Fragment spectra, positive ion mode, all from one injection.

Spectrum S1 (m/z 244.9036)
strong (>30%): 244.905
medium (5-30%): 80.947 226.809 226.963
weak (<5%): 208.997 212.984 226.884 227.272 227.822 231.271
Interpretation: Likely inorganic or metal-containing ion. Estimated probability 0.65. Elutes at 2.1 min.

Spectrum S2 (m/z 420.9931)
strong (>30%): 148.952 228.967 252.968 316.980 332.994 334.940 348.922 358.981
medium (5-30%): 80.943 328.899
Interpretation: Likely inorganic or metal-containing ion. Estimated probability 0.65. Elutes at 2.4 min.

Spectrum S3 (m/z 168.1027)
strong (>30%): 59.050 [C3H7O+] 110.059 [C6H8NO+ (C3H6O lost)] 136.931 168.102 [C9H14NO2+ precursor]
medium (5-30%): 55.054 [C4H7+] 106.963 118.920 121.955 122.024 132.030
Interpretation: Composition C9H14NO2+; not identified further. This scan alone may not settle the call. Estimated probability 0.97. Elutes at 2.7 min.

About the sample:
Species: Mus musculus
Instrument: 6545 Q-TOF LC/MS
Latitude and longitude as deposited: 40.00 N, 83.02 W
Material: bronchoalveolar lavage fluid
Treatment: no ARDS, untreated
Extract: chloroform-methanol-water (1:3:1)
Health: healthy
Title: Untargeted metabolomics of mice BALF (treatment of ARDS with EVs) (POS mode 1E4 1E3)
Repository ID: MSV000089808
